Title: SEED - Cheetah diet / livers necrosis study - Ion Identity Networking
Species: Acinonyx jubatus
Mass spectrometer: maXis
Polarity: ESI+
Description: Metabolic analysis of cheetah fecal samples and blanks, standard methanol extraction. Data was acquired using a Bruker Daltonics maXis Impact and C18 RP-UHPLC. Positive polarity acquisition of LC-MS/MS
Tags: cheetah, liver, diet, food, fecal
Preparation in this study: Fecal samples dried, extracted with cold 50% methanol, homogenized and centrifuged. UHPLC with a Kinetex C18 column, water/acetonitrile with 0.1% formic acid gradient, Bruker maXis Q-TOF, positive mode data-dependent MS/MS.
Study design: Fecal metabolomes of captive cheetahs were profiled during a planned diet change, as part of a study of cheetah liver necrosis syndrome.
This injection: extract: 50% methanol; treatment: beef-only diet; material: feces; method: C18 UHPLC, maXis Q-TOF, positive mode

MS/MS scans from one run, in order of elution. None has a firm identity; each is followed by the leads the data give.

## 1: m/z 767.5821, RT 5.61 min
147.117 = 3.1
195.138 = 3.3
247.169 = 3.6
339.269 = 12.2 <C24H35O+>
340.268 = 3.5
355.263 = 6.1 <C24H35O2+>
357.278 = 100.0 <C24H37O2+>
358.284 = 22.8
359.282 = 5.0
373.273 = 6.3 <C24H37O3+>
375.291 = 6.1 <C24H39O3+>
Interpretation: Tentatively CC(CCC(=O)OC1CCC2(C)C(CCC3C2CC(O)C2(C)C(C(C)CCC(=O)O)CCC32)C1)C1CCC2C3CCC4CC(O)CCC4(C)C3CC(O)C12C or a related isomer (C48H78O7, [M+H]+). Likely class: Steroids and steroid derivatives.
Structure candidates for C48H78O7 [M+H]+, most likely first: 12% CC(CCC(=O)OC1CCC2(C)C(C1)CC(O)C1C2CCC2(C)C(C(C)CCC(=O)O)CCC12)C1CCC2C3C(O)CC4CC(O)CCC4(C)C3CCC12C; 8% CC(CCC(=O)OC1CCC2(C)C(CCC3C2CC(O)C2(C)C(C(C)CCC(=O)O)CCC32)C1)C1CCC2C3CCC4CC(O)CCC4(C)C3CC(O)C12C; 3% CC(CCC(=O)O)C1CCC2C3C(O)CC4CC(OC(=O)CCC(C)C5CCC6C7CCC8CC(O)CCC8(C)C7CC(O)C56C)CCC4(C)C3CCC12C; 3% CC(CCC(=O)OC1CCC2(C)C(C1)CC(O)C1C2CCC2(C)C(C(C)CCC(=O)O)CCC12)C1CCC2C3CC(O)C4CC(O)CCC4(C)C3CCC12C; 3% CC(CCC(=O)OC1CC2CC(O)CCC2(C)C2CCC3(C)C(C(C)CCC(=O)O)CCC3C12)C1CCC2C3C(O)CC4CC(O)CCC4(C)C3CCC12C; 71% something else

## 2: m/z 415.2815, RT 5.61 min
93.071 = 4.0 <C7H9+>
95.085 = 4.0 <C7H11+>
107.085 = 4.2 <C8H11+>
109.101 = 8.8 <C8H13+>
121.100 = 7.5 <C9H13+>
133.102 = 7.6 <C10H13+>
135.116 = 18.8 <C10H15+>
147.117 = 18.9 <C11H15+>
149.132 = 6.8 <C11H17+>
161.132 = 15.9 <C12H17+>
163.147 = 4.1 <C12H19+>
175.148 = 8.6 <C13H19+>
181.122 = 3.9
195.139 = 5.5 <C12H19O2+>
201.162 = 7.0
207.137 = 4.0
209.158 = 4.2
215.178 = 6.8
221.154 = 5.9 <C14H21O2+>
229.196 = 4.1 <C17H25+>
235.169 = 6.7 <C15H23O2+>
247.170 = 8.8 <C16H23O2+>
261.185 = 4.6 <C17H25O2+>
339.269 = 8.2 <C24H35O+ (loss of H5NaO3)>
357.278 = 61.8
358.282 = 11.7
413.266 = 100.0
415.281 = 30.9 <precursor>
Interpretation: Composition C24H40NaO4+; not identified further. Likely class: Steroids and steroid derivatives.

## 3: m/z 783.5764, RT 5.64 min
309.258 = 53.3 <C23H33+>
310.261 = 13.7
319.243 = 3.2
337.253 = 20.6 <C24H33O+>
338.256 = 5.0
355.263 = 81.1 <C24H35O2+>
356.267 = 23.6
357.271 = 3.5
373.274 = 100.0 <C24H37O3+>
374.278 = 28.3
375.280 = 4.1
391.284 = 42.1 <C24H39O4+>
392.287 = 11.0
Interpretation: Tentative composition C48H79O8+. This scan alone may not settle the call.
Structure candidates for C48H78O8 [M+H]+, most likely first: 24% CC(CCC(=O)O)C1CCC2C3C(O)CC4CC(OC(=O)CCC(C)C5CCC6C7C(O)CC8CC(O)CCC8(C)C7CC(O)C56C)CCC4(C)C3CCC12C; 6% CC(CCC(=O)OC1CCC2(C)C(C1)CC(O)C1C2CC(O)C2(C)C(C(C)CCC(=O)O)CCC12)C1CCC2C3CCC4CC(O)CCC4(C)C3CC(O)C12C; 5% CC(CCC(=O)OC1CCC2(C)C(C1)CC(O)C1C2CC(O)C2(C)C(C(C)CCC(=O)O)CCC12)C1CCC2C3C(O)CC4CC(O)CCC4(C)C3CCC12C; 65% something else

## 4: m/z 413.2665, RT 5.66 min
79.055 = 0.7 <C6H7+>
81.069 = 1.0 <C6H9+>
85.028 = 1.3 <C4H5O2+>
93.069 = 1.6 <C7H9+>
95.085 = 2.0 <C7H11+>
107.085 = 1.3 <C8H11+>
109.101 = 2.5 <C8H13+>
121.101 = 4.8 <C9H13+>
123.116 = 1.5 <C9H15+>
135.118 = 3.3 <C10H15+>
144.101 = 2.2
145.100 = 0.9
149.133 = 2.1 <C11H17+>
191.179 = 4.3 <C14H23+>
192.182 = 0.9
199.148 = 0.7 <C15H19+>
209.189 = 1.2 <C14H25O+>
215.180 = 1.4 <C16H23+>
309.258 = 1.3 <C23H33+>
355.262 = 2.7
356.267 = 1.1
392.246 = 0.9
392.750 = 2.7
394.245 = 0.7
401.251 = 0.7
401.754 = 1.6
411.223 = 5.0
413.266 = 100.0 <precursor>
Interpretation: Composition C24H38NaO4+; not identified further.

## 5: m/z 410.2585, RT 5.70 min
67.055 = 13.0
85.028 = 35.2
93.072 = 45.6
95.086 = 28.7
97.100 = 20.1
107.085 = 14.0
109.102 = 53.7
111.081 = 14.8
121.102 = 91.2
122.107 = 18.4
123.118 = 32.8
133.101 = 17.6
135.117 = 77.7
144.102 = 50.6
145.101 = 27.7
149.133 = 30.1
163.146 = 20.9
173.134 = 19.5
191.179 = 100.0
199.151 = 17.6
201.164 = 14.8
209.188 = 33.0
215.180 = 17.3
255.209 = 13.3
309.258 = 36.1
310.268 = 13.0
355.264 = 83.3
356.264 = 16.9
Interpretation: Low-mass fragments fit 145.101 C11H13+, 135.117 C10H15+, 133.101 C10H13+, 123.118 C9H15+, 121.102 C9H13+, 111.081 C7H11O+, 109.102 C8H13+, 107.085 C8H11+, 95.086 C7H11+, 85.028 C4H5O2+, 67.055 C5H7+. Formula: undetermined. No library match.

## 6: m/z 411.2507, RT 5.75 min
81.072 = 10.1
83.085 = 5.2 <C6H11+>
85.029 = 28.2 <C4H5O2+>
93.070 = 8.0 <C7H9+>
95.085 = 6.2 <C7H11+>
107.086 = 24.0 <C8H11+>
119.085 = 100.0 <C9H11+>
121.102 = 8.7
135.080 = 13.8 <C9H11O+>
135.115 = 15.1
144.101 = 10.7
145.049 = 8.1 <C6H9O4+>
149.135 = 5.9
189.163 = 5.9 <C14H21+>
191.180 = 21.5 <C14H23+>
211.147 = 5.3 <C16H19+>
269.193 = 7.4
335.238 = 6.0 <C24H31O+ (loss of H5NaO3)>
353.253 = 6.0
356.264 = 9.8
395.292 = 8.1
411.252 = 30.2 <precursor>
Interpretation: Ion C24H36NaO4+, likely [M+Na]+ of C24H36O4; structure open.
Structure candidates for C24H36O4 [M+Na]+, most likely first: 18% 3,12-Diketocholanic acid, CC(CCC(=O)O)C1CCC2C3CCC4CC(=O)CCC4(C)C3CC(=O)C12C; 15% 7alpha-hydroxy-3-oxochol-4-en-24-oate, CC(CCC(=O)O)C1CCC2C3C(O)CC4=CC(=O)CCC4(C)C3CCC12C; 8% 3,6-Diketocholanic acid, CC(CCC(=O)O)C1CCC2C3CC(=O)C4CC(=O)CCC4(C)C3CCC12C; 5% CC(CCC(=O)O)C1CC(=O)C2=C3CCC4CC(O)CCC4(C)C3CCC21C; 54% something else

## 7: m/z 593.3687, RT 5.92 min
107.085 = 8.8 <C8H11+>
121.065 = 8.6 <C8H9O+>
123.114 = 7.3
145.102 = 16.8
147.114 = 7.4
159.119 = 11.5
171.117 = 11.5 <C13H15+>
173.096 = 7.7 <C12H13O+>
173.130 = 7.6
175.112 = 13.6 <C12H15O+>
201.127 = 6.5 <C14H17O+>
205.192 = 6.8
215.142 = 12.5 <C15H19O+>
227.143 = 11.5 <C16H19O+>
229.160 = 12.2
241.160 = 19.3 <C17H21O+>
243.174 = 11.5 <C17H23O+>
255.174 = 14.7 <C18H23O+>
259.238 = 6.5
269.191 = 16.3 <C19H25O+>
363.310 = 12.0 <C20H43O5+>
364.301 = 6.7
381.315 = 100.0 <C27H41O+>
382.318 = 26.8
399.326 = 75.4 <C27H43O2+>
400.330 = 25.8
401.331 = 7.6
417.340 = 21.5
Interpretation: Ion C33H53O9+, likely [M+H]+ of C33H52O9; structure open.

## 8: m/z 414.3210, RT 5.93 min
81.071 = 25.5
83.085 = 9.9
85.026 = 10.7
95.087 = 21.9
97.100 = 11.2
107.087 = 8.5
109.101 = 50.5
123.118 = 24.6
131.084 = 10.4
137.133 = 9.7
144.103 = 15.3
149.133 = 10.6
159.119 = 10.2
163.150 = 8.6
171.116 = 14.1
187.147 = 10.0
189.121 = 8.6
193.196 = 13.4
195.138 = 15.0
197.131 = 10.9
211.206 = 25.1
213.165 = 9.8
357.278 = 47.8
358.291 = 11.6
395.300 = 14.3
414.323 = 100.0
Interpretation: Tentative composition C23H44NO5+.

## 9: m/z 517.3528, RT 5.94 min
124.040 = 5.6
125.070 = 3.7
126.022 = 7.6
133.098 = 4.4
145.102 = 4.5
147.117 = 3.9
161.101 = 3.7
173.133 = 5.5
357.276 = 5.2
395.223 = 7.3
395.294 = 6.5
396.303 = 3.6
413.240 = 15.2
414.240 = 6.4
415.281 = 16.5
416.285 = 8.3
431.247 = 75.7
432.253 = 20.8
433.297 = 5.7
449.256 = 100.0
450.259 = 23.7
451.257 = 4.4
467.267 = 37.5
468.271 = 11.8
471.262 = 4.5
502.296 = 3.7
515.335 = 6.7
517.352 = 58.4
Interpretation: Tentative composition C29H50NaO6+. Much of the strong signal is not assigned to this ion.

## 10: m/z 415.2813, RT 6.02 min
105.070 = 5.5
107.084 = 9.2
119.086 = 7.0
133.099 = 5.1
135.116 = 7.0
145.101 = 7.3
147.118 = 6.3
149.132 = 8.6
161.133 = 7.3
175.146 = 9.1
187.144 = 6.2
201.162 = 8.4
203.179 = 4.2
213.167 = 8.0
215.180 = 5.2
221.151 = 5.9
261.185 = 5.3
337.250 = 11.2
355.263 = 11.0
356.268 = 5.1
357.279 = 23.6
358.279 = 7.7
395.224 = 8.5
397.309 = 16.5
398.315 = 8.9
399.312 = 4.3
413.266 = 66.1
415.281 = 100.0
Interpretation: Composition C24H40NaO4+; not identified further.

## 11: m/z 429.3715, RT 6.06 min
119.084 = 4.9 <C9H11+>
165.090 = 100.0 <C10H13O2+>
166.094 = 11.1
205.123 = 4.4 <C13H17O2+>
215.175 = 4.0
235.168 = 3.5
301.216 = 3.5
395.235 = 3.5
395.298 = 4.2
397.309 = 15.4
415.279 = 3.5
Interpretation: Tentative composition C29H49O2+.

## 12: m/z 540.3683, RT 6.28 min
107.085 = 7.8 <C8H11+>
120.081 = 57.7 <C8H10N+ phenylalanine immonium>
121.085 = 7.0
121.101 = 8.6 <C9H13+>
133.102 = 7.8
135.118 = 9.8
159.118 = 12.8
161.132 = 7.7 <C12H17+>
166.085 = 100.0 <C9H12NO2+>
175.146 = 9.6
177.126 = 9.6 <C12H17O+>
201.163 = 9.1 <C15H21+>
211.149 = 11.7 <C16H19+>
215.179 = 22.4 <C16H23+>
225.163 = 14.7 <C17H21+>
227.177 = 8.2 <C17H23+>
229.160 = 20.3
248.123 = 9.8
257.192 = 7.3
321.258 = 28.7 <C24H33+>
322.263 = 11.1
339.268 = 56.2 <C24H35O+>
340.276 = 15.8
368.225 = 7.3
458.342 = 8.6 <C32H44NO+ (loss of CH6O4)>
496.348 = 7.1
504.345 = 64.8 <C33H46NO3+ (loss of 2 H2O)>
505.352 = 18.0
Interpretation: [M+H]+ of C33H49NO5, probably Phe-DCA, CC(CCC(=O)NC(Cc1ccccc1)C(=O)O)C1CCC2C3CCC4CC(O)CCC4(C)C3CC(O)C12C. Likely class: Steroids and steroid derivatives.
Structure candidates for C33H49NO5 [M+H]+, most likely first: 72% Phe-DCA, CC(CCC(=O)NC(Cc1ccccc1)C(=O)O)C1CCC2C3CCC4CC(O)CCC4(C)C3CC(O)C12C; 4% Phenylalanine conjugated chenodeoxycholic acid, CC(CCC(=O)NC(Cc1ccccc1)C(=O)O)C1CCC2C3C(O)CC4CC(O)CCC4(C)C3CCC12C; 24% something else

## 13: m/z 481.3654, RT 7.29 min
95.086 = 24.6 <C7H11+>
107.086 = 10.9 <C8H11+>
119.086 = 10.9 <C9H11+>
121.101 = 13.9 <C9H13+>
133.099 = 12.5
135.116 = 14.5 <C10H15+>
147.116 = 13.8 <C11H15+>
149.132 = 17.4 <C11H17+>
161.133 = 16.0 <C12H17+>
163.148 = 50.9 <C12H19+>
165.092 = 21.6 <C10H13O2+>
175.149 = 27.4
187.148 = 11.2 <C14H19+>
189.165 = 18.6 <C14H21+>
191.180 = 12.3 <C14H23+>
201.163 = 14.4 <C15H21+>
203.178 = 36.9
215.180 = 26.0 <C16H23+>
217.193 = 11.4
219.172 = 15.5
221.189 = 14.4 <C15H25O+>
229.196 = 19.9 <C17H25+>
233.186 = 14.3 <C14H26NaO+>
247.206 = 11.8 <C17H27O+>
423.363 = 41.8 <C30H47O+ (loss of H3NaO2)>
424.364 = 13.9
441.374 = 22.3 <C30H49O2+ (loss of HNaO)>
481.364 = 100.0 <precursor>
Interpretation: Ion C30H50NaO3+, likely [M+Na]+ of C30H50O3; structure open.

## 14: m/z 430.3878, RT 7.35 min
165.090 = 27.1 <C10H13O2+>
166.095 = 4.7
311.294 = 100.0 <C20H39O2+>
312.299 = 24.0
430.386 = 13.9 <precursor>
Interpretation: Tentative composition C25H52NO4+. This scan alone may not settle the call.

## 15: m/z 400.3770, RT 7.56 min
131.975 = 5.0
188.108 = 9.1
228.137 = 15.2
311.293 = 100.0 <C20H39O2+ (loss of C4H11NO)>
312.297 = 26.9
347.174 = 11.8
359.185 = 4.7
373.191 = 6.4
387.204 = 4.9
393.965 = 5.0
Interpretation: Tentative composition C24H50NO3+.

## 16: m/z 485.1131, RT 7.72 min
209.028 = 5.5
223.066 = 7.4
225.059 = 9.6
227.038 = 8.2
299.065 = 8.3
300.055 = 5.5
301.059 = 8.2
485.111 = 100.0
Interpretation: Likely siloxane background ion. This scan alone may not settle the call.

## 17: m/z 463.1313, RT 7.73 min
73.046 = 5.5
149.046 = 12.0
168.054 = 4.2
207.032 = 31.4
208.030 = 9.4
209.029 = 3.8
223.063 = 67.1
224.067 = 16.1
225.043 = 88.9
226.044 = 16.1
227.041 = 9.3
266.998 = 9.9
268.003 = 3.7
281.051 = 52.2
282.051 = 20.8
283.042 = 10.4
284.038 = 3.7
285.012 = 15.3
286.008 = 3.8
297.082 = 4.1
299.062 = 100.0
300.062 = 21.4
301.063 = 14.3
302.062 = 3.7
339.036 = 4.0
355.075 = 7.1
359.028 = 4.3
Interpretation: Formula: undetermined. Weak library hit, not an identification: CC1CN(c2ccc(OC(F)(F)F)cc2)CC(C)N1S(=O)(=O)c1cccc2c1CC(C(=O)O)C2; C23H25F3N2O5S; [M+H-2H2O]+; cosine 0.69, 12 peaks.

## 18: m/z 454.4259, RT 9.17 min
85.101 = 5.1 <C6H13+>
93.071 = 4.7 <C7H9+>
121.101 = 12.0 <C9H13+>
138.127 = 74.0 <C9H16N+>
139.125 = 3.5
166.122 = 87.0 <C10H16NO+>
167.126 = 8.6
184.133 = 49.0 <C10H18NO2+>
185.137 = 6.5
268.300 = 20.3 <C18H38N+>
269.303 = 7.6
270.315 = 100.0 <C18H40N+>
271.319 = 17.5
408.423 = 28.3
409.425 = 11.5
436.414 = 23.4 <C28H54NO2+ (loss of H2O)>
437.418 = 4.0
Interpretation: Tentatively 10-(octadecylamino)-10-oxodecanoic acid, CCCCCCCCCCCCCCCCCCNC(=O)CCCCCCCCC(=O)O or a related isomer (C28H55NO3, [M+H]+). Likely class: Fatty Acyls.
Structure candidates for C28H55NO3 [M+H]+, most likely first: 69% 10-(octadecylamino)-10-oxodecanoic acid, CCCCCCCCCCCCCCCCCCNC(=O)CCCCCCCCC(=O)O; 31% something else

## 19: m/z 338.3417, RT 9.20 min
69.069 = 55.3 <C5H9+>
81.070 = 30.2 <C6H9+>
83.049 = 20.8 <C5H7O+>
83.085 = 59.3 <C6H11+>
85.102 = 20.4
93.070 = 38.4 <C7H9+>
95.084 = 63.8 <C7H11+>
97.065 = 41.0 <C6H9O+>
97.101 = 100.0 <C7H13+>
100.075 = 25.4 <C5H10NO+>
107.085 = 40.3 <C8H11+>
109.101 = 59.0 <C8H13+>
111.081 = 48.2 <C7H11O+>
111.116 = 27.7 <C8H15+>
114.091 = 59.3 <C6H12NO+>
121.102 = 57.4 <C9H13+>
125.095 = 45.4 <C8H13O+>
128.106 = 28.4 <C7H14NO+>
135.116 = 74.4 <C10H15+>
139.112 = 25.8 <C9H15O+>
142.123 = 21.9 <C8H16NO+>
149.132 = 54.9 <C11H17+>
153.128 = 22.6 <C10H17O+>
163.149 = 30.3
296.331 = 17.1 <C20H42N+ (loss of C2H2O)>
303.304 = 38.8 <C22H39+ (loss of H2O + NH3)>
321.314 = 29.3 <C22H41O+ (loss of NH3)>
338.343 = 54.1 <precursor>
Interpretation: Ion C22H44NO+, likely [M+H]+ of C22H43NO; structure open. Likely class: Fatty Acyls.
